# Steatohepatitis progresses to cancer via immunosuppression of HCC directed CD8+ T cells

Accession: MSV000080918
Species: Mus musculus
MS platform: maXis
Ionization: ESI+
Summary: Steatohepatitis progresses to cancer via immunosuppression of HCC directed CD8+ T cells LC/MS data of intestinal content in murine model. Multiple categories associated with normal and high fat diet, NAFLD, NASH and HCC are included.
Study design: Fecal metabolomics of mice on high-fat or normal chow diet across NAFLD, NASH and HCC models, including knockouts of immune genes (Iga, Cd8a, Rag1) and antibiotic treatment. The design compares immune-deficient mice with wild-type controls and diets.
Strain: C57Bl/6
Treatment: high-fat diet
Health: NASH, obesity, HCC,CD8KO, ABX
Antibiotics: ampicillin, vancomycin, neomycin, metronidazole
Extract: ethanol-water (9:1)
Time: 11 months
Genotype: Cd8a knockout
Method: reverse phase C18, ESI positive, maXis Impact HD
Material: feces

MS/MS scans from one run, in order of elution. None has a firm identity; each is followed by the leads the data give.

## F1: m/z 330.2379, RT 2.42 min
dominant (> 70 %):
328.2239
major (30–70 %):
86.0965 [C5H12N+] / 213.1607 [C11H21N2O2+] / 215.1390 [C10H19N2O3+] / 229.1565
minor (10–30 %):
116.0703 [C5H10NO2+] / 160.0426 / 185.1662 [C10H21N2O+] / 214.1631
trace (≤ 10 %):
196.1345 [C11H18NO2+] / 216.1447 / 231.1688 [C11H23N2O3+ loss of C5H9NO] / 311.1631 / 330.2334
Interpretation: The ion is C16H32N3O4+. Estimated probability 0.98.

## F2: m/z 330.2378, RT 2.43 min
dominant (> 70 %):
213.1605 [C11H21N2O2+] / 328.2233
major (30–70 %):
86.0959 [C5H12N+] / 116.0706 [C5H10NO2+] / 215.1391 [C10H19N2O3+]
minor (10–30 %):
160.0432 / 185.1638 [C10H21N2O+] / 196.1320 [C11H18NO2+] / 229.1552 [C11H21N2O3+]
trace (≤ 10 %):
163.1079 [C6H15N2O3+] / 167.1568 / 214.1611 / 311.1593 / 311.1948
Interpretation: The ion is C16H32N3O4+. Estimated probability 0.98.

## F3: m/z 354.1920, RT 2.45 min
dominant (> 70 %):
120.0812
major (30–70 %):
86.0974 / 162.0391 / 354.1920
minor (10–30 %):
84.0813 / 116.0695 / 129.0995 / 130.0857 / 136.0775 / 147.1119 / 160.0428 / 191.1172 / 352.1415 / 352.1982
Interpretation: By mass alone: 120.0812 C8H10N+, 116.0695 C5H10NO2+, 86.0974 C5H12N+, 84.0813 C5H10N+.

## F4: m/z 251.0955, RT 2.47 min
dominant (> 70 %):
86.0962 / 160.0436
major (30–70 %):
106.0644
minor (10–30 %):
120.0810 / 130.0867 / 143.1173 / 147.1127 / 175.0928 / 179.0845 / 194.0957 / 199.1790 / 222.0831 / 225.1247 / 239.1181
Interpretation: By mass alone: 120.0810 C8H10N+, 86.0962 C5H12N+.

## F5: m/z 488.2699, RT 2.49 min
dominant (> 70 %):
86.0961 [C5H12N+] / 215.1391 [C10H19N2O3+] / 488.2701 [C21H38N5O8+ (precursor)]
major (30–70 %):
229.1168 / 302.1726 / 486.2916
minor (10–30 %):
161.0926 [C6H13N2O3+] / 185.0935 [C8H13N2O3+] / 201.1197 / 216.1414 / 217.1243 [C14H17O2+] / 229.1537 [C11H21N2O3+] / 260.1606 [C11H22N3O4+] / 413.2349 [C19H33N4O6+ loss of C2H5NO2]
Interpretation: Tentative composition C21H38N5O8+. The call may need more than this one scan. Estimated probability 0.61.

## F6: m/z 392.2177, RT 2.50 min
dominant (> 70 %):
229.1552 [C11H21N2O3+] / 392.2180 [C20H30N3O5+ (precursor)]
major (30–70 %):
136.0768 [C8H10NO+]
minor (10–30 %):
86.0964 [C5H12N+] / 120.0818 [C8H10N+] / 261.1232 [C14H17N2O3+] / 350.1518
trace (≤ 10 %):
116.0704 [C5H10NO2+] / 177.1035 [C10H13N2O+] / 230.1577 / 233.0986 / 233.1276 [C13H17N2O2+] / 261.0911 / 279.1302
Interpretation: [M+H]+ of C20H29N3O5; a weak lead is Tyr-Pro-Ile, CCC(C)C(NC(=O)C1CCCN1C(=O)C(N)Cc1ccc(O)cc1)C(=O)O or something close to it. Estimated probability 0.51.
Possible structures for C20H29N3O5 [M+H]+ (probability): Tyr-Pro-Ile, CCC(C)C(NC(=O)C1CCCN1C(=O)C(N)Cc1ccc(O)cc1)C(=O)O: 7%; Tyr-Pro-Leu, CC(C)CC(NC(=O)C1CCCN1C(=O)C(N)Cc1ccc(O)cc1)C(=O)O: 4%; something else: 89%

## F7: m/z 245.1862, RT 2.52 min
dominant (> 70 %):
86.0965 [C5H12N+]
major (30–70 %):
245.1854 [C12H25N2O3+ (precursor)]
minor (10–30 %):
120.0805 [C8H10N+]
trace (≤ 10 %):
84.0803 / 87.0959 / 129.1019 [C6H13N2O+] / 132.0994 / 144.0817 / 147.1139 [C6H15N2O2+ loss of C6H10O] / 173.1314 / 199.1752 / 216.1160 / 228.0877 / 228.1205
Interpretation: C12H25N2O3+; most likely C12H24N2O3 as [M+H]+. No structure assigned. Class: Carboxylic acids and derivatives. This scan alone may not settle the call. Estimated probability 0.86.
Possible structures for C12H24N2O3 [M+H]+ (probability): Leucylleucine, CC(C)CC(N)C(=O)NC(CC(C)C)C(=O)O: 23%; H-Leu-Ile-OH, CCC(C)C(NC(=O)C(N)CC(C)C)C(=O)O: 5%; something else: 72%

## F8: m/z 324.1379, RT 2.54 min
dominant (> 70 %):
324.1377 [C15H22N3O3S+ (precursor)]
major (30–70 %):
106.0641 [C7H8N+] / 120.0812 [C8H10N+] / 160.0432 [C6H10NO2S+]
minor (10–30 %):
86.0958 [C5H12N+] / 114.0554 [C5H8NO2+] / 147.0918 [C9H11N2+] / 161.0917 [C6H13N2O3+] / 163.1076 [C6H15N2O3+] / 174.0591 [C7H12NO2S+] / 175.0870 [C10H11N2O+] / 189.0695 [C7H13N2O2S+] / 279.1176 [C14H19N2O2S+ loss of CH3NO] / 307.1099 [C15H19N2O3S+ loss of NH3]
Interpretation: [M+H]+ of C15H21N3O3S; a weak lead is CC1(C)SC(CNC(=O)C(N)c2ccccc2)NC1C(=O)O or something close to it. Class: Carboxylic acids and derivatives. Estimated probability 0.51.
Possible structures for C15H21N3O3S [M+H]+ (probability): CC1(C)SC(CNC(=O)C(N)c2ccccc2)NC1C(=O)O: 42%; CC1(C)SC(C(N)C(=O)NCc2ccccc2)NC1C(=O)O: 4%; something else: 54%
